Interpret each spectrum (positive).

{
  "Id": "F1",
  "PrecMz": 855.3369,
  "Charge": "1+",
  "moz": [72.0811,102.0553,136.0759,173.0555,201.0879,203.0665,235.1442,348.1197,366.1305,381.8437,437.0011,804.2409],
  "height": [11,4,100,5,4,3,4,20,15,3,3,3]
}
By mass alone: 173.0555 C6H9N2O4+, 136.0759 C8H10NO+, 72.0811 C4H10N+. Commonly read as 136.0759 (tyrosine immonium), though other structures fit. Observed at 119 s.

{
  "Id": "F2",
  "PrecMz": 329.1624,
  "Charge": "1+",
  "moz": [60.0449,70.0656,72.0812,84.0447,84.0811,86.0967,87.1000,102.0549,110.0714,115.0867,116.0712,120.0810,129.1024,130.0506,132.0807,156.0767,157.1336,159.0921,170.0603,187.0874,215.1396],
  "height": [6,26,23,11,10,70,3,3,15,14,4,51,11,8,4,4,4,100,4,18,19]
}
By mass alone: 159.0921 C10H11N2+, 130.0506 C5H8NO3+, 120.0810 C8H10N+, 115.0867 C5H11N2O+, 110.0714 C5H8N3+, 86.0967 C5H12N+, 84.0811 C5H10N+, 84.0447 C4H6NO+, 72.0812 C4H10N+, 70.0656 C4H8N+, 60.0449 C2H6NO+. Commonly read as 159.0921 (tryptophan immonium), 120.0810 (phenylalanine immonium), 110.0714 (histidine immonium), though other structures fit. Formula candidates: C15H26N2O4P+ 0.24. Observed at 99 s.

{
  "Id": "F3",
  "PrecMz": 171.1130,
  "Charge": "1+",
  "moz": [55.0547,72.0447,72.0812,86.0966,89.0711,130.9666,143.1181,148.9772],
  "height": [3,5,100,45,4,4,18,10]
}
Ion C8H15N2O2+, likely [M+H]+ of C8H14N2O2; structure open. Confidence 0.72. Observed at 53 s.
Peak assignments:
  72.0447 = C3H6NO+
  72.0812 = C4H10N+
  86.0966 = C5H12N+
  89.0711 = C3H9N2O+
  143.1181 = C7H15N2O+
Structure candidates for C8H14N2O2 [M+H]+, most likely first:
  2-methyl-5-propan-2-yl-2,5-dihydropyrazine-3,6-diol, CC1N=C(O)C(C(C)C)N=C1O (12%)
  3-(2-methylpropyl)piperazine-2,5-dione, CC(C)CC1NC(=O)CNC1=O (4%)
  something else (84%)

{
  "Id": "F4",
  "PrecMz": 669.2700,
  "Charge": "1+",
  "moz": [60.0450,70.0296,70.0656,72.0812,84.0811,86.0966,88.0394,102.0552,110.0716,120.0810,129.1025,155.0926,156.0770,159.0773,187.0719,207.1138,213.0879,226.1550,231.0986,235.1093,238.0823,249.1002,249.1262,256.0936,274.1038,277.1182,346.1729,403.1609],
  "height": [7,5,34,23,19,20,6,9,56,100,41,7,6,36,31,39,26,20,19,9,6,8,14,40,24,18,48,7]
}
By mass alone: 156.0770 C6H10N3O2+, 155.0926 C6H11N4O+, 120.0810 C8H10N+, 110.0716 C5H8N3+, 102.0552 C4H8NO2+, 88.0394 C3H6NO2+, 86.0966 C5H12N+, 84.0811 C5H10N+, 72.0812 C4H10N+, 70.0656 C4H8N+, 60.0450 C2H6NO+. Commonly read as 120.0810 (phenylalanine immonium), 110.0716 (histidine immonium), 86.0966 (leucine or isoleucine immonium), though other structures fit. Observed at 119 s.

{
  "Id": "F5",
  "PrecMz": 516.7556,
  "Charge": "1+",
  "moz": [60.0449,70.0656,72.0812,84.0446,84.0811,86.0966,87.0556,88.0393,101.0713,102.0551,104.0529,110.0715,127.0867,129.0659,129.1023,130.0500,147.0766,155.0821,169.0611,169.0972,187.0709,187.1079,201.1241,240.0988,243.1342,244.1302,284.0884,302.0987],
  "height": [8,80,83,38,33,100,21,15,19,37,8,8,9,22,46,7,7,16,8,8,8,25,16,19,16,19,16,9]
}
By mass alone: 169.0611 C7H9N2O3+, 155.0821 C7H11N2O2+, 147.0766 C5H11N2O3+, 130.0500 C5H8NO3+, 129.0659 C5H9N2O2+, 127.0867 C6H11N2O+, 110.0715 C5H8N3+, 102.0551 C4H8NO2+, 101.0713 C4H9N2O+, 88.0393 C3H6NO2+, 87.0556 C3H7N2O+, 86.0966 C5H12N+, 84.0811 C5H10N+, 84.0446 C4H6NO+, 72.0812 C4H10N+, 70.0656 C4H8N+, 60.0449 C2H6NO+. Commonly read as 86.0966 (leucine or isoleucine immonium), 84.0811 (lysine or pipecolate immonium), 84.0446 (glutamate or glutamine fragment), though other structures fit. Observed at 62 s.

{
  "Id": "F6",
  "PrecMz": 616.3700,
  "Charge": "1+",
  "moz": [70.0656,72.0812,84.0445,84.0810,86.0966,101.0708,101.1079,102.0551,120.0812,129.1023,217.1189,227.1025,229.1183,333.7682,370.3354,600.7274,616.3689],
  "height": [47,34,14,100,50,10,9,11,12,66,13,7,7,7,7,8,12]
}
Best ion formula, uncertain: C27H50N7O9+. Confidence 0.59. Observed at 109 s.
Peak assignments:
  70.0656 = C4H8N+
  72.0812 = C4H10N+
  84.0445 = C4H6NO+
  84.0810 = C5H10N+
  86.0966 = C5H12N+
  101.0708 = C4H9N2O+
  101.1079 = C5H13N2+
  102.0551 = C4H8NO2+
  120.0812 = C8H10N+
  217.1189 = C9H17N2O4+
  227.1025 = C10H15N2O4+
  229.1183 = C10H17N2O4+
  616.3689 = C27H50N7O9+ precursor

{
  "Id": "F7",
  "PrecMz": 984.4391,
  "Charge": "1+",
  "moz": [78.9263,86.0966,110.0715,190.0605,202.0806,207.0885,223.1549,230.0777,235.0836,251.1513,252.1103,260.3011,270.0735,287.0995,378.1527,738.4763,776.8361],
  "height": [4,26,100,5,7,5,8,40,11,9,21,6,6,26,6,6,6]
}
By mass alone: 110.0715 C5H8N3+, 86.0966 C5H12N+. Commonly read as 110.0715 (histidine immonium), 86.0966 (leucine or isoleucine immonium), though other structures fit. Observed at 125 s.

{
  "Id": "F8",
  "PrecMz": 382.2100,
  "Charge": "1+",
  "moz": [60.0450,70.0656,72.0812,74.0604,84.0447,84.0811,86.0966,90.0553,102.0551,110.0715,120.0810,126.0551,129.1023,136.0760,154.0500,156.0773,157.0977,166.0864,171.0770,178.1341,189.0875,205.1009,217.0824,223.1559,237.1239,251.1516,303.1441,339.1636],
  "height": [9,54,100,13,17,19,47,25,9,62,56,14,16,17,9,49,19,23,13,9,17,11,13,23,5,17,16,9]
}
By mass alone: 171.0770 C7H11N2O3+, 157.0977 C7H13N2O2+, 154.0500 C7H8NO3+, 136.0760 C8H10NO+, 126.0551 C6H8NO2+, 120.0810 C8H10N+, 110.0715 C5H8N3+, 102.0551 C4H8NO2+, 90.0553 C3H8NO2+, 86.0966 C5H12N+, 84.0811 C5H10N+, 84.0447 C4H6NO+, 74.0604 C3H8NO+, 72.0812 C4H10N+, 70.0656 C4H8N+, 60.0450 C2H6NO+. Commonly read as 136.0760 (tyrosine immonium), 120.0810 (phenylalanine immonium), 110.0715 (histidine immonium), though other structures fit. Observed at 60 s.

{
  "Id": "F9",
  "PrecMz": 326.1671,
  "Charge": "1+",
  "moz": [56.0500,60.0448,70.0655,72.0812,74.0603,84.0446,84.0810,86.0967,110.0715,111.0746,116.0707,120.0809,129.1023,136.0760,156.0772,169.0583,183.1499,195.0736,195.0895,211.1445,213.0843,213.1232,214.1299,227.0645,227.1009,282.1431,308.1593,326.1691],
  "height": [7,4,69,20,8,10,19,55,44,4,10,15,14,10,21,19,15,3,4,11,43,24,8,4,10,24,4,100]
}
Ion C13H25N3NaO5+, likely [M+Na]+ of C13H25N3O5; structure open. Confidence 0.72. Observed at 43 s.
Peak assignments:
  56.0500 = C3H6N+
  60.0448 = C2H6NO+
  70.0655 = C4H8N+
  72.0812 = C4H10N+
  74.0603 = C3H8NO+
  84.0446 = C4H6NO+
  84.0810 = C5H10N+
  86.0967 = C5H12N+
  110.0715 = C5H8N3+
  116.0707 = C5H10NO2+
  120.0809 = C8H10N+
  136.0760 = C8H10NO+
  156.0772 = C6H10N3O2+
  169.0583 = C5H10N2NaO3+
  183.1499 = C10H19N2O+
  195.0736 = C7H12N2NaO3+
  211.1445 = C11H19N2O2+
  213.0843 = C7H14N2NaO4+
  213.1232 = C10H17N2O3+
  227.0645 = C7H12N2NaO5+
  227.1009 = C8H16N2NaO4+
  282.1431 = C11H21N3NaO4+
  308.1593 = C13H23N3NaO4+
  326.1691 = C13H25N3NaO5+ precursor

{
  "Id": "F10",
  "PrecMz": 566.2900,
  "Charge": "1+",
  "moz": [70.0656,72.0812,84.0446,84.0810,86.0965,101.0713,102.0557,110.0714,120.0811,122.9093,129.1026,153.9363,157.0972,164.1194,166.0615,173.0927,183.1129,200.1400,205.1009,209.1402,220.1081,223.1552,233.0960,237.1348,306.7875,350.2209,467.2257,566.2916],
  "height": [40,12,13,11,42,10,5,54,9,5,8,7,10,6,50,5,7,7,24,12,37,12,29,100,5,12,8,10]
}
By mass alone: 173.0927 C7H13N2O3+, 120.0811 C8H10N+, 110.0714 C5H8N3+, 102.0557 C4H8NO2+, 101.0713 C4H9N2O+, 86.0965 C5H12N+, 84.0810 C5H10N+, 84.0446 C4H6NO+, 72.0812 C4H10N+, 70.0656 C4H8N+. Commonly read as 110.0714 (histidine immonium), 86.0965 (leucine or isoleucine immonium), 70.0656 (proline immonium), though other structures fit. Observed at 107 s.

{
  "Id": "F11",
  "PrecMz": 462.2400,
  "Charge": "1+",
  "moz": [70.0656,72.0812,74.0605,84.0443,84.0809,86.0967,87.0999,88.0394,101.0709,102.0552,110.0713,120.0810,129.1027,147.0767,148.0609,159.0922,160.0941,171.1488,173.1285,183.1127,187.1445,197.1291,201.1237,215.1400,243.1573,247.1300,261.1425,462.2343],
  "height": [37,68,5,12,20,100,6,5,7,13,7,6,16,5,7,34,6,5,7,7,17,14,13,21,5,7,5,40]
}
By mass alone: 159.0922 C10H11N2+, 148.0609 C5H10NO4+, 120.0810 C8H10N+, 110.0713 C5H8N3+, 102.0552 C4H8NO2+, 101.0709 C4H9N2O+, 86.0967 C5H12N+, 84.0809 C5H10N+, 84.0443 C4H6NO+, 72.0812 C4H10N+, 70.0656 C4H8N+. Commonly read as 159.0922 (tryptophan immonium), 86.0967 (leucine or isoleucine immonium), 84.0809 (lysine or pipecolate immonium), though other structures fit. Formula candidates: C27H32N3O4+ 0.09. Observed at 89 s.

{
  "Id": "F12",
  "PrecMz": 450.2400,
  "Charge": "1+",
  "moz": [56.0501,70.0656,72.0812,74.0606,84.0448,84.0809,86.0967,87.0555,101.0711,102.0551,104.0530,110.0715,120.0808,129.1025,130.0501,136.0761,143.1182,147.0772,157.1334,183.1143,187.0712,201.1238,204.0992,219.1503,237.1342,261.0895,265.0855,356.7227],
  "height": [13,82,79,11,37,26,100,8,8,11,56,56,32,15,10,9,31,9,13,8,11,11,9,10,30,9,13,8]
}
By mass alone: 143.1182 C7H15N2O+, 136.0761 C8H10NO+, 130.0501 C5H8NO3+, 120.0808 C8H10N+, 110.0715 C5H8N3+, 102.0551 C4H8NO2+, 101.0711 C4H9N2O+, 87.0555 C3H7N2O+, 86.0967 C5H12N+, 84.0809 C5H10N+, 84.0448 C4H6NO+, 74.0606 C3H8NO+, 72.0812 C4H10N+, 70.0656 C4H8N+, 56.0501 C3H6N+. Commonly read as 120.0808 (phenylalanine immonium), 110.0715 (histidine immonium), 86.0967 (leucine or isoleucine immonium), though other structures fit. Observed at 79 s.

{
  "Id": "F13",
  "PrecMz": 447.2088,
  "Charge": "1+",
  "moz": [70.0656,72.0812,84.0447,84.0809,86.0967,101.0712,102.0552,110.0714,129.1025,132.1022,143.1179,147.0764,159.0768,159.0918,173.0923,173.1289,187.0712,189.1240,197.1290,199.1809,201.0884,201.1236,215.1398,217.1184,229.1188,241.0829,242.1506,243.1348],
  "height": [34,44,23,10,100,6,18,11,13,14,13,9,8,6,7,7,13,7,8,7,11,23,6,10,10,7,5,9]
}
Ion C18H31N4O9+, likely [M+H]+ of C18H30N4O9; structure open. This scan alone may not settle the call. Confidence 0.88. Observed at 55 s.
Peak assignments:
  70.0656 = C4H8N+
  72.0812 = C4H10N+
  84.0447 = C4H6NO+
  84.0809 = C5H10N+
  86.0967 = C5H12N+
  101.0712 = C4H9N2O+
  102.0552 = C4H8NO2+
  110.0714 = C5H8N3+
  132.1022 = C6H14NO2+
  143.1179 = C7H15N2O+
  147.0764 = C5H11N2O3+
  159.0768 = C6H11N2O3+
  159.0918 = C10H11N2+
  173.0923 = C7H13N2O3+
  173.1289 = C8H17N2O2+
  187.0712 = C7H11N2O4+
  189.1240 = C8H17N2O3+
  197.1290 = C10H17N2O2+
  199.1809 = C11H23N2O+
  201.1236 = C9H17N2O3+
  215.1398 = C10H19N2O3+
  217.1184 = C9H17N2O4+
  229.1188 = C10H17N2O4+
  241.0829 = C10H13N2O5+
  242.1506 = C11H20N3O3+
  243.1348 = C11H19N2O4+

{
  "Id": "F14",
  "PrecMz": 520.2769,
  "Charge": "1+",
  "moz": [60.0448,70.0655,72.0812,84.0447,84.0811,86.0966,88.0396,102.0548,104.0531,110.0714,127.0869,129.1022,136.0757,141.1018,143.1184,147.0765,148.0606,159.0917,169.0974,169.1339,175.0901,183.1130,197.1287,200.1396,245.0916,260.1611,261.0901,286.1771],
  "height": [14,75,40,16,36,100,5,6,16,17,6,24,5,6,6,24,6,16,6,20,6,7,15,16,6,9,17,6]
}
Best ion formula, uncertain: C25H38N5O7+. This spectrum alone may not be enough to confirm it. Confidence 0.56. Observed at 108 s.
Peak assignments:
  60.0448 = C2H6NO+
  70.0655 = C4H8N+
  72.0812 = C4H10N+
  84.0447 = C4H6NO+
  84.0811 = C5H10N+
  86.0966 = C5H12N+
  88.0396 = C3H6NO2+
  102.0548 = C4H8NO2+
  110.0714 = C5H8N3+
  127.0869 = C6H11N2O+
  136.0757 = C8H10NO+
  141.1018 = C7H13N2O+
  143.1184 = C7H15N2O+
  147.0765 = C5H11N2O3+
  148.0606 = C5H10NO4+
  159.0917 = C10H11N2+
  169.0974 = C8H13N2O2+
  169.1339 = C9H17N2O+
  183.1130 = C9H15N2O2+
  197.1287 = C10H17N2O2+
  200.1396 = C9H18N3O2+
  245.0916 = C13H13N2O3+
  260.1611 = C11H22N3O4+
  261.0901 = C16H11N3O+•
  286.1771 = C13H24N3O4+

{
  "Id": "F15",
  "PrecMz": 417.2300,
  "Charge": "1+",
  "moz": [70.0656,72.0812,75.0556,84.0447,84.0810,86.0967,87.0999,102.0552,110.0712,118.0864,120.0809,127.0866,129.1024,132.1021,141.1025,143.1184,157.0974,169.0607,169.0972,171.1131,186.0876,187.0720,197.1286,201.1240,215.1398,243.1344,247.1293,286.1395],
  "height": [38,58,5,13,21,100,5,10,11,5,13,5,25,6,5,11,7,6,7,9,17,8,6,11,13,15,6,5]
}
By mass alone: 171.1131 C8H15N2O2+, 169.0607 C7H9N2O3+, 157.0974 C7H13N2O2+, 143.1184 C7H15N2O+, 141.1025 C7H13N2O+, 132.1021 C6H14NO2+, 127.0866 C6H11N2O+, 120.0809 C8H10N+, 118.0864 C5H12NO2+, 110.0712 C5H8N3+, 102.0552 C4H8NO2+, 86.0967 C5H12N+, 84.0810 C5H10N+, 84.0447 C4H6NO+, 75.0556 C2H7N2O+, 72.0812 C4H10N+, 70.0656 C4H8N+. Commonly read as 86.0967 (leucine or isoleucine immonium), 84.0810 (lysine or pipecolate immonium), 70.0656 (proline immonium), though other structures fit. Observed at 116 s.

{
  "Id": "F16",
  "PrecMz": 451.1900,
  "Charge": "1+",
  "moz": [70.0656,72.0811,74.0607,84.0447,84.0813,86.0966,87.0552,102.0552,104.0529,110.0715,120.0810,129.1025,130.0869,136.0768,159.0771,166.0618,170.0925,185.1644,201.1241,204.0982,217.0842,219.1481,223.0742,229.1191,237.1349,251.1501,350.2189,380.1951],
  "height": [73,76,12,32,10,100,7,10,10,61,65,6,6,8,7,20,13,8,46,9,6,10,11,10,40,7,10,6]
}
By mass alone: 170.0925 C7H12N3O2+, 159.0771 C6H11N2O3+, 130.0869 C6H12NO2+, 120.0810 C8H10N+, 110.0715 C5H8N3+, 102.0552 C4H8NO2+, 87.0552 C3H7N2O+, 86.0966 C5H12N+, 84.0813 C5H10N+, 84.0447 C4H6NO+, 74.0607 C3H8NO+, 72.0811 C4H10N+, 70.0656 C4H8N+. Commonly read as 120.0810 (phenylalanine immonium), 110.0715 (histidine immonium), 86.0966 (leucine or isoleucine immonium), though other structures fit. Observed at 75 s.

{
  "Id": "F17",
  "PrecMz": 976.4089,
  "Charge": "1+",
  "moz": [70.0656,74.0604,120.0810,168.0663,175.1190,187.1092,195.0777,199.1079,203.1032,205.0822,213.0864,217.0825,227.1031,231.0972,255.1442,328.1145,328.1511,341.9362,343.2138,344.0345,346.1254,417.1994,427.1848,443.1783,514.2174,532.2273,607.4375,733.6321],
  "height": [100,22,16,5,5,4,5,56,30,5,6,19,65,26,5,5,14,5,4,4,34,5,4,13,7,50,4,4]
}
By mass alone: 168.0663 C8H10NO3+, 120.0810 C8H10N+, 74.0604 C3H8NO+, 70.0656 C4H8N+. Commonly read as 120.0810 (phenylalanine immonium), 70.0656 (proline immonium), though other structures fit. Observed at 124 s.

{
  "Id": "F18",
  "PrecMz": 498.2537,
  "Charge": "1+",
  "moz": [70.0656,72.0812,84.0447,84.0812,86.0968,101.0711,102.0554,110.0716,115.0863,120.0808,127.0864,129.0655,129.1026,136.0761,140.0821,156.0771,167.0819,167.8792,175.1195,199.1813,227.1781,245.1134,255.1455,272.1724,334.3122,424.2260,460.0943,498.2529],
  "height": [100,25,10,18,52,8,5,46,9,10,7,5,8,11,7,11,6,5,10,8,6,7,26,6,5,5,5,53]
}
By mass alone: 167.0819 C8H11N2O2+, 156.0771 C6H10N3O2+, 140.0821 C6H10N3O+, 136.0761 C8H10NO+, 129.0655 C5H9N2O2+, 120.0808 C8H10N+, 115.0863 C5H11N2O+, 110.0716 C5H8N3+, 102.0554 C4H8NO2+, 101.0711 C4H9N2O+, 86.0968 C5H12N+, 84.0812 C5H10N+, 84.0447 C4H6NO+, 72.0812 C4H10N+, 70.0656 C4H8N+. Commonly read as 110.0716 (histidine immonium), 86.0968 (leucine or isoleucine immonium), 84.0812 (lysine or pipecolate immonium), though other structures fit. Observed at 57 s.

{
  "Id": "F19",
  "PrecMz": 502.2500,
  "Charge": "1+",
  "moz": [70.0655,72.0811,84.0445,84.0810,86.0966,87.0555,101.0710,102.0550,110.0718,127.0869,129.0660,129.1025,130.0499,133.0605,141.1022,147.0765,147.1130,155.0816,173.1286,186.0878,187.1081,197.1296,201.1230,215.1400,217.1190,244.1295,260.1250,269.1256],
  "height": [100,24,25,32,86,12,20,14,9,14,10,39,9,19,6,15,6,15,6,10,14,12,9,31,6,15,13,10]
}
Best ion formula, uncertain: C21H36N5O9+. This scan alone may not settle the call. Confidence 0.71. Observed at 44 s.
Peak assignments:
  70.0655 = C4H8N+
  72.0811 = C4H10N+
  84.0445 = C4H6NO+
  84.0810 = C5H10N+
  86.0966 = C5H12N+
  87.0555 = C3H7N2O+
  101.0710 = C4H9N2O+
  102.0550 = C4H8NO2+
  110.0718 = C5H8N3+
  127.0869 = C6H11N2O+
  129.0660 = C5H9N2O2+
  130.0499 = C5H8NO3+
  133.0605 = C4H9N2O3+
  141.1022 = C7H13N2O+
  147.0765 = C5H11N2O3+
  147.1130 = C6H15N2O2+
  155.0816 = C7H11N2O2+
  173.1286 = C8H17N2O2+
  186.0878 = C7H12N3O3+
  187.1081 = C8H15N2O3+
  197.1296 = C10H17N2O2+
  201.1230 = C9H17N2O3+
  215.1400 = C10H19N2O3+
  217.1190 = C9H17N2O4+
  244.1295 = C10H18N3O4+
  260.1250 = C10H18N3O5+
  269.1256 = C11H17N4O4+

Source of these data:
Source: Mus musculus
Instrument: Q Exactive
Study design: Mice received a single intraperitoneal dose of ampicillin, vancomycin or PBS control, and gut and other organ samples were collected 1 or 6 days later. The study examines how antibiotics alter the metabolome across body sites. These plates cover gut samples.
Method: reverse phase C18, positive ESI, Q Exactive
Material: duodenum
Extract: methanol-water (1:1)
Project: ABX 3D Mouse Plates 1-16
